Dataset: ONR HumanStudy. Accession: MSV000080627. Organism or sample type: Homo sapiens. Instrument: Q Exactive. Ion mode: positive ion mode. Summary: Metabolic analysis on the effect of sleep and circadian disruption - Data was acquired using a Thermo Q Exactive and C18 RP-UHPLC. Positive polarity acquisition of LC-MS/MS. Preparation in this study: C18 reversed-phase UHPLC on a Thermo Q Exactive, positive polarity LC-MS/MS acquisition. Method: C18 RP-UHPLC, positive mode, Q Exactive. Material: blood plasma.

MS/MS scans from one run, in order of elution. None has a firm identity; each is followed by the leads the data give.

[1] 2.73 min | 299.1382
LARGE [above 50% of base peak]: 299.138 [precursor] / 102.091 [C5H12NO+] / 241.167. MEDIUM [10-50%]: 123.117 [C9H15+] / 81.071 [C6H9+] / 255.116 / 62.061 [C2H8NO+] / 83.050 [C5H7O+] / 101.024 [C4H5O3+]. SMALL [below 10%]: 138.129.
Which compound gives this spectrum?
Ion formula probably C17H19N2O3+. A better scan would help confirm this. Estimated probability 0.84.

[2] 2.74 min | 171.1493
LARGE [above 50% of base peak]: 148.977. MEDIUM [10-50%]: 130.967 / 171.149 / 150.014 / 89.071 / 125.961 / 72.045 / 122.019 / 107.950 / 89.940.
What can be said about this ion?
Ion formula probably C9H19N2O+. A better scan would help confirm this. Much of the strong signal is not assigned to this ion.

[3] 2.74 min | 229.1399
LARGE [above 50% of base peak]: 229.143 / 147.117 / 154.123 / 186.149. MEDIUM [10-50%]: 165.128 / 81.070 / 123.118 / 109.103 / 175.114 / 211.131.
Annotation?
Not annotated.

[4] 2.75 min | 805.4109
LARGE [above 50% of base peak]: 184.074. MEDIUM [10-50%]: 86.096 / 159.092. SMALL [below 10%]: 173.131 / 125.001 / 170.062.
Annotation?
Low-mass fragments fit 159.092 C10H11N2+, 86.096 C5H12N+. Commonly read as 159.092 (tryptophan immonium), though other structures fit.

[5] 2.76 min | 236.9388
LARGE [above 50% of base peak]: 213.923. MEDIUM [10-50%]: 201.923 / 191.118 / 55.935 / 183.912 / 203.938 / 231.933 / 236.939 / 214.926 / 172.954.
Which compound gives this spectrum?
Likely inorganic or metal-containing ion. Estimated probability 0.80.

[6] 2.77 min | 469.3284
LARGE [above 50% of base peak]: 102.091 [C5H12NO+]. MEDIUM [10-50%]: 469.327 [precursor] / 123.118. SMALL [below 10%]: 201.043 / 81.070 [C6H9+] / 407.300 / 458.132.
Which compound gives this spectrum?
Ion formula probably C25H45N2O6+. Estimated probability 0.52.

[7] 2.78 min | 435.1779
LARGE [above 50% of base peak]: 93.055 [C3H9O3+]. MEDIUM [10-50%]: 75.044 [C3H7O2+] / 57.034 [C3H5O+] / 132.046. SMALL [below 10%]: 106.066 [C7H8N+] / 89.060 [C4H9O2+] / 343.134 / 334.022 / 225.105 / 104.108 [C5H14NO+].
Best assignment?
Ion formula probably C21H27N2O8+. Estimated probability 0.63.
Possible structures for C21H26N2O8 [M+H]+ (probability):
  O=C(Nc1ccc(Cc2ccc(NC(=O)OCC(O)CO)cc2)cc1)OCC(O)CO (in silico) (0.18)
  other (0.82)

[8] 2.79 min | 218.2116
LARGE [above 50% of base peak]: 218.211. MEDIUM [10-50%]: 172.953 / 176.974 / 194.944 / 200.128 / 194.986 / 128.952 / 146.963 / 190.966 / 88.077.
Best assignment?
Composition C12H28NO2+; not identified further. A better scan would help confirm this. Much of the strong signal is not assigned to this ion.

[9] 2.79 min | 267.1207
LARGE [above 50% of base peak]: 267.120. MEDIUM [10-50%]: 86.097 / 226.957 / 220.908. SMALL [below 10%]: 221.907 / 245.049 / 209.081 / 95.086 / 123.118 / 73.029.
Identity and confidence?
Low-mass fragments fit 95.086 C7H11+, 86.097 C5H12N+, 73.029 C3H5O2+. Commonly read as 86.097 (leucine or isoleucine immonium), though other structures fit.

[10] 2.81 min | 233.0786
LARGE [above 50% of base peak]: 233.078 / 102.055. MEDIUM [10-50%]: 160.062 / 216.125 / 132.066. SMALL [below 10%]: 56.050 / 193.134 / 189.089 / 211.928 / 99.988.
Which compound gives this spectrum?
Composition C11H14NaO4+; not identified further. Another ion of the same compound would help confirm this.

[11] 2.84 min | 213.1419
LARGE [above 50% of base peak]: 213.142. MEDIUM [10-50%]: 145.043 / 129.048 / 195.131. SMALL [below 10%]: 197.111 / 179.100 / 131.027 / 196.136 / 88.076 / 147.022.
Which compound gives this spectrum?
Precursor loses H2O to 195.131.

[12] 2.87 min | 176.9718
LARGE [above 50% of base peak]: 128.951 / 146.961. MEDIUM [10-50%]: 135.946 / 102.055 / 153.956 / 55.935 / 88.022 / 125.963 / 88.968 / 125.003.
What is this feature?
Likely inorganic or metal-containing ion. Estimated probability 0.80.

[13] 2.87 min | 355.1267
LARGE [above 50% of base peak]: 323.099 [C16H16N2NaO4+] / 355.126 [precursor]. MEDIUM [10-50%]: 279.110 [C15H16N2NaO2+] / 324.103 / 99.081 [C6H11O+]. SMALL [below 10%]: 81.071 [C6H9+].
Identity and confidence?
C17H20N2NaO5+; most likely C17H20N2O5 as [M+Na]+. No structure assigned. Estimated probability 0.72.

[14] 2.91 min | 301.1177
LARGE [above 50% of base peak]: 255.112 [C15H15N2O2+]. MEDIUM [10-50%]: 241.097 [C14H13N2O2+] / 283.107 [C16H15N2O3+] / 256.117 / 227.118 [C14H15N2O+] / 301.117 [precursor]. SMALL [below 10%]: 227.083 [C13H11N2O2+] / 240.089 / 194.941 / 212.954.
What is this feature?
C16H17N2O4+; most likely C16H16N2O4 as [M+H]+. No structure assigned. Estimated probability 0.87.
Possible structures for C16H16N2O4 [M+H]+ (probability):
  C=CC1=C(C)C(=CC2=NC(=O)C(CCC(=O)O)=C2C)NC1=O (0.15)
  other (0.85)

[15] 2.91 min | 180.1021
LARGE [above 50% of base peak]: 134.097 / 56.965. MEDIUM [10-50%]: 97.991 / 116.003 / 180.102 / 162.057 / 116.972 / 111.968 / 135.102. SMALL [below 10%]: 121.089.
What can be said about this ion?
C10H14NO2+; most likely C10H13NO2 as [M+H]+. No structure assigned. Much of the strong signal is not assigned to this ion.

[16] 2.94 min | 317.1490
LARGE [above 50% of base peak]: 299.138 [C17H19N2O3+]. MEDIUM [10-50%]: 300.142 / 227.118 [C14H15N2O+]. SMALL [below 10%]: 287.143 / 299.106.
Best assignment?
Ion formula probably C17H21N2O4+. Estimated probability 0.53.

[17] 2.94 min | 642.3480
LARGE [above 50% of base peak]: 412.285 [C26H38NO3+]. MEDIUM [10-50%]: 337.253 [C24H33O+] / 319.247 [C17H35O5+] / 413.295 [C26H39NO3+•] / 430.304 / 76.040 [C2H6NO2+] / 158.083 / 227.144 / 209.136 / 338.260 [C24H34O+•].
Which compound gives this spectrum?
Tentatively CC(CCC(=O)NCC(=O)O)C1CCC2C3C(O)CC4CC(OC5OC(C(=O)O)C(O)C(O)C5O)CCC4(C)C3CC(O)C12C or a related isomer (C32H51NO12, [M+H]+). Estimated probability 0.52.
Possible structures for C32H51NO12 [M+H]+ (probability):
  CC(CCC(=O)NCC(=O)O)C1CCC2C3C(O)CC4CC(OC5OC(C(=O)O)C(O)C(O)C5O)CCC4(C)C3CC(O)C12C (0.30)
  CC(CCC(=O)NCC(=O)O)C1CCC2C3C(O)CC4CC(O)CCC4(C)C3CC(OC3OC(C(=O)O)C(O)C(O)C3O)C12C (in silico) (0.04)
  CC(CCC(=O)NCC(=O)O)C1CCC2C3CCC4CC(OC5OC(C(=O)O)C(O)C(O)C5O)CC(O)C4(C)C3CC(O)C12C (0.04)
  other (0.62)

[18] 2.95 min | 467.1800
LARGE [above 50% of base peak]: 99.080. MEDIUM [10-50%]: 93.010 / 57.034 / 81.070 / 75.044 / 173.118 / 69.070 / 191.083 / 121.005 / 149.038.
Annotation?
Low-mass fragments fit 173.118 C9H17O3+, 81.070 C6H9+, 75.044 C3H7O2+, 69.070 C5H9+, 57.034 C3H5O+.

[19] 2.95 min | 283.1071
LARGE [above 50% of base peak]: 241.097 [C14H13N2O2+]. MEDIUM [10-50%]: 283.107 [precursor] / 226.077 / 229.101 / 242.104 [C14H14N2O2+•]. SMALL [below 10%]: 57.071 [C4H9+] / 207.103 / 240.092 / 81.070 [C6H9+] / 95.086.
Which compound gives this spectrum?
Ion formula probably C16H15N2O3+. Another ion of the same compound would help confirm this. Estimated probability 0.80.

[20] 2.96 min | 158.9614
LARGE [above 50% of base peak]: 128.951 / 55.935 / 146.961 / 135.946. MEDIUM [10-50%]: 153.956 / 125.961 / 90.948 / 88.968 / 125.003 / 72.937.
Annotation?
Likely inorganic or metal-containing ion. Estimated probability 0.80.

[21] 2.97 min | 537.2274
LARGE [above 50% of base peak]: 209.117 [C12H17O3+] / 135.080 [C9H11O+]. MEDIUM [10-50%]: 173.096 [C12H13O+] / 264.268 / 210.120. SMALL [below 10%]: 177.035 / 537.228 [precursor] / 251.132 [C11H23O4S+] / 207.087 [C8H15O6+] / 136.086.
Annotation?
C26H37N2O8S+; most likely C26H36N2O8S as [M+H]+. No structure assigned. Estimated probability 0.81.
Possible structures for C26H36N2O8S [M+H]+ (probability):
  CC(C)(c1ccc(OCC(O)CO)cc1)c1ccc(OCC(O)CSCC(N)C(=O)NCC(=O)O)cc1 (in silico) (0.16)
  other (0.84)

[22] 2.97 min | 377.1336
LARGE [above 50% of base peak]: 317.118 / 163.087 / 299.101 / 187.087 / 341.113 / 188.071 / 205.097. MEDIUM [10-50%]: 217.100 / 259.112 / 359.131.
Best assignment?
Probably not a sample metabolite as such: calcium adduct ion, CaC18H27NO3S+. Estimated probability 0.67.

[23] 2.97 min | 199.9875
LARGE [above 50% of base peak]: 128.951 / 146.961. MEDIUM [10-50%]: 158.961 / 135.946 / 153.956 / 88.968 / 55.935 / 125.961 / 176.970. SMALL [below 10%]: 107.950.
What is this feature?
Likely inorganic or metal-containing ion. Estimated probability 0.80.

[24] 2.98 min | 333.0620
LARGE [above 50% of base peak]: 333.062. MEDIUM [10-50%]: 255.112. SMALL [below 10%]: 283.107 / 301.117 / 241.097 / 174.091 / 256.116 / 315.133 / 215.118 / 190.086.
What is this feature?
Composition C12H14N4NaO4S+; not identified further. Another ion of the same compound would help confirm this.

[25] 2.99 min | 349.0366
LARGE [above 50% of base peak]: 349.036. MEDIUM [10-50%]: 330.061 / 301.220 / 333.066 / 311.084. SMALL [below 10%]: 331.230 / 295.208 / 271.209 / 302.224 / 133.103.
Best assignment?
Ion formula probably C12H14KN4O4S+. A better scan would help confirm this.

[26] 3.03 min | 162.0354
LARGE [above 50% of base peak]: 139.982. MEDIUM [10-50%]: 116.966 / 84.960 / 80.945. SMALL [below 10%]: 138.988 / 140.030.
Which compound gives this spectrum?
Likely inorganic or metal-containing ion. Estimated probability 0.80.

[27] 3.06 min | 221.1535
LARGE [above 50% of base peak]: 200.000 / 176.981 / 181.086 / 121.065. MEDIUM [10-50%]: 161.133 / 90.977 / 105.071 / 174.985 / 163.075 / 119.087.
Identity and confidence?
Ion formula probably C14H21O2+. Much of the strong signal is not assigned to this ion.

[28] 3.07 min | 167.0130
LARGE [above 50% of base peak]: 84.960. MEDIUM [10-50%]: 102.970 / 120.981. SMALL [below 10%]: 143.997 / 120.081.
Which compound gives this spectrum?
Likely inorganic or metal-containing ion. Estimated probability 0.80.

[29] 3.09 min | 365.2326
LARGE [above 50% of base peak]: 329.210 [C21H29O3+] / 347.221 [C21H31O4+]. MEDIUM [10-50%]: 311.199 [C21H27O2+] / 330.213 / 348.226 / 269.190 [C19H25O+] / 149.133 [C11H17+] / 317.216 / 299.205 / 243.178.
Best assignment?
C21H33O5+; most likely C21H32O5 as [M+H]+. No structure assigned. A better scan would help confirm this. Estimated probability 0.73.
Possible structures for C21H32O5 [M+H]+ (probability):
  20alpha-Dihydrocortisol, CC12CCC(=O)C=C1CCC1C2C(O)CC2(C)C1CCC2(O)C(O)CO (0.30)
  CC12C=CC(=O)CC1CCC1C2C(O)CC2(C)C1CCC2(O)C(O)CO (0.04)
  other (0.66)

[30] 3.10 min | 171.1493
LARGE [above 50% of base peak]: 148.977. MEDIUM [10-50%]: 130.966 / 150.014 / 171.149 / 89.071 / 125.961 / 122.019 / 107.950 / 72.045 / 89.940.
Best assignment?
Ion formula probably C9H19N2O+. A better scan would help confirm this. Much of the strong signal is not assigned to this ion.
